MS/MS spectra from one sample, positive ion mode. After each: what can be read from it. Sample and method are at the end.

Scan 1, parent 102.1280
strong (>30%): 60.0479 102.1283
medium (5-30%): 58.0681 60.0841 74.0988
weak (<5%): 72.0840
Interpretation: Tentative composition C6H16N+. Much of the strong signal is not assigned to this ion. RT = 469 s

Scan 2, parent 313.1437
strong (>30%): 91.0551 [C7H7+] 149.0211 205.0864 [C12H13O3+]
medium (5-30%): 65.0374 313.1443 [C19H21O4+ (precursor)]
Interpretation: Composition C19H21O4+; not identified further. Likely class: Benzene and substituted derivatives. Estimated probability 1.00. RT = 500 s

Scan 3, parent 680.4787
strong (>30%): 607.3891 [C38H56O4P+ loss of C4H11N] 663.4505 [C42H64O4P+ loss of NH3]
medium (5-30%): 495.2648 [C30H40O4P+] 551.3269 [C34H48O4P+] 680.4777 [C42H67NO4P+ (precursor)]
weak (<5%): 439.2028 [C26H32O4P+]
Interpretation: Likely Tris(2,4-di-tert-butylphenyl)phosphate, CC(C)(C)c1ccc(OP(=O)(Oc2ccc(C(C)(C)C)cc2C(C)(C)C)Oc2ccc(C(C)(C)C)cc2C(C)(C)C)c(C(C)(C)C)c1 or a close isomer (C42H63O4P, [M+NH4]+). Estimated probability 0.78. RT = 454 s.
Possible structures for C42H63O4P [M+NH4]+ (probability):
  Tris(2,4-di-tert-butylphenyl)phosphate, CC(C)(C)c1ccc(OP(=O)(Oc2ccc(C(C)(C)C)cc2C(C)(C)C)Oc2ccc(C(C)(C)C)cc2C(C)(C)C)c(C(C)(C)C)c1 (0.44)
  tris(3,5-ditert-butylphenyl) phosphate, CC(C)(C)c1cc(OP(=O)(Oc2cc(C(C)(C)C)cc(C(C)(C)C)c2)Oc2cc(C(C)(C)C)cc(C(C)(C)C)c2)cc(C(C)(C)C)c1 (0.04)
  none of these (0.52)

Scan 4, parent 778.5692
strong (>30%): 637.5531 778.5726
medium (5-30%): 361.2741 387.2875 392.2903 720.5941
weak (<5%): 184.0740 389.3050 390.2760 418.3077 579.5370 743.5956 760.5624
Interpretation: Composition C45H81NO7P+; not identified further. RT = 439 s

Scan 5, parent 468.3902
strong (>30%): 283.1755 [C12H27O7+] 468.3898 [C24H54NO7+ (precursor)]
medium (5-30%): 133.0864 177.1120 195.1212 451.3548
weak (<5%): 89.0631 99.1156 239.1511 451.3818
Interpretation: [M+NH4]+ of C24H50O7; a weak lead is Hexaethylene glycol monododecyl ether, CCCCCCCCCCCCOCCOCCOCCOCCOCCOCCO or something close to it. Estimated probability 0.51. RT = 489 s.
Possible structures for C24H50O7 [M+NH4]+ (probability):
  Hexaethylene glycol monododecyl ether, CCCCCCCCCCCCOCCOCCOCCOCCOCCOCCO (0.27)
  CCCCCCCCCCC(C)OCCOCCOCCOCCOCCOCCO (in silico) (0.04)
  CCCCCCCC(CCCC)OCCOCCOCCOCCOCCOCCO (0.03)
  none of these (0.66)

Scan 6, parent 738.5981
strong (>30%): 369.3519 [C27H45+] 738.6069 [C47H80NO5+ (precursor)]
medium (5-30%): 243.2112 [C18H27+] 465.3578 [C28H49O5+] 467.3680 577.5128 577.5324 [C41H69O+] 703.5591 721.5721
weak (<5%): 121.0931 135.1167 147.1166 165.1655 205.1929 215.1798 257.2287 287.2747 299.1988 [C20H27O2+] 335.2210 367.3314 439.3074 493.3886 549.5011 577.4930 580.5355 721.6179
Interpretation: Tentative composition C47H80NO5+. Estimated probability 0.80. RT = 480 s

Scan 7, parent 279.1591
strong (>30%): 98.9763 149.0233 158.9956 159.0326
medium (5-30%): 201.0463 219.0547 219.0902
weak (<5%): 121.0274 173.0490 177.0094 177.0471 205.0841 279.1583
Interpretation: Reads as calcium adduct ion (CaC10H27N2O4+). Estimated probability 0.73. RT = 500 s

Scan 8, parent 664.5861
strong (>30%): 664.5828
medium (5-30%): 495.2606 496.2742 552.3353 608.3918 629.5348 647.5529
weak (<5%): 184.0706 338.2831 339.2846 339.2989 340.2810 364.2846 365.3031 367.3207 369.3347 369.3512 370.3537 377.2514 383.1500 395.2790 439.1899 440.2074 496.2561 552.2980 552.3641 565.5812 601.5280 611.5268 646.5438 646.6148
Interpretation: Composition C41H78NO5+; not identified further. RT = 465 s

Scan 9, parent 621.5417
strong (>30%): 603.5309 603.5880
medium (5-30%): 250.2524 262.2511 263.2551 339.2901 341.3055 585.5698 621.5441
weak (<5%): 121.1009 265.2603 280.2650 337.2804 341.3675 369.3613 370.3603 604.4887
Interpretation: Tentative composition C39H73O5+. RT = 487 s

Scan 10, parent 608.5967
strong (>30%): 236.2367 [C16H30N+] 590.5862 [C39H76NO2+ loss of H2O]
medium (5-30%): 250.2528 [C17H32N+] 254.2488 [C16H32NO+] 572.5734 [C39H74NO+ loss of 2 H2O] 608.5985 [C39H78NO3+ (precursor)]
weak (<5%): 224.2355 560.5799
Interpretation: A weak lead: Cer 39:1;O2, C39H77NO3, [M+H]+. Estimated probability 0.62. RT = 495 s

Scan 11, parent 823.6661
strong (>30%): 823.6624 [C46H93N2NaO6P+ (precursor)]
medium (5-30%): 640.5977 764.5898 [C43H84NNaO6P+ loss of C3H9N]
Interpretation: [M+Na]+ of SM 41:1;O2, C46H93N2O6P. Estimated probability 0.95. RT = 501 s

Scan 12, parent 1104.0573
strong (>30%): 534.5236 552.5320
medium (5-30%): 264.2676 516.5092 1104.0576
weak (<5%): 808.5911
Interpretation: Tentative composition C70H139N2O6+. Much of the strong signal is not assigned to this ion. RT = 431 s

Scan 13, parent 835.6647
strong (>30%): 835.6623 [C47H93N2NaO6P+ (precursor)]
medium (5-30%): 652.5967 776.5900 [C44H84NNaO6P+ loss of C3H9N]
Interpretation: Ion C47H93N2NaO6P+, likely [M+Na]+ of C47H93N2O6P; structure open. Estimated probability 0.75. RT = 478 s

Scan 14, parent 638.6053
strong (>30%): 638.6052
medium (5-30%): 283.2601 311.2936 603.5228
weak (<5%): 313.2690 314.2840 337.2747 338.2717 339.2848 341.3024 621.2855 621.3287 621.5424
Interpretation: Tentative composition C40H80NO4+. This scan alone may not settle the call. RT = 473 s

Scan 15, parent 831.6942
strong (>30%): 831.6917 [C47H96N2O7P+ (precursor)]
medium (5-30%): 184.0732 [C5H15NO4P+] 773.6420 [C45H90O7P+ loss of C2H6N2]
weak (<5%): 772.6044 813.6789
Interpretation: A weak lead: SM 42:1;O3, C47H95N2O7P, [M+H]+. This scan alone may not settle the call. Estimated probability 0.51. RT = 463 s

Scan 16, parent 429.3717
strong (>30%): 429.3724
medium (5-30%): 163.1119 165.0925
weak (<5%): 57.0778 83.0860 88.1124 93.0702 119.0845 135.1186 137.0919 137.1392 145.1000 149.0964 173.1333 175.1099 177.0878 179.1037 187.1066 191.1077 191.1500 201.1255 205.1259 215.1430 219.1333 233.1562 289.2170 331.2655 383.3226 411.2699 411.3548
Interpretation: Composition C29H49O2+; not identified further. This scan alone may not settle the call. RT = 507 s

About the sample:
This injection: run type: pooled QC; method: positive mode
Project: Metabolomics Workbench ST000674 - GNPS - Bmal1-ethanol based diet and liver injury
Tags: Metabolomics Workbench, ST000674, MS analysis
Accession: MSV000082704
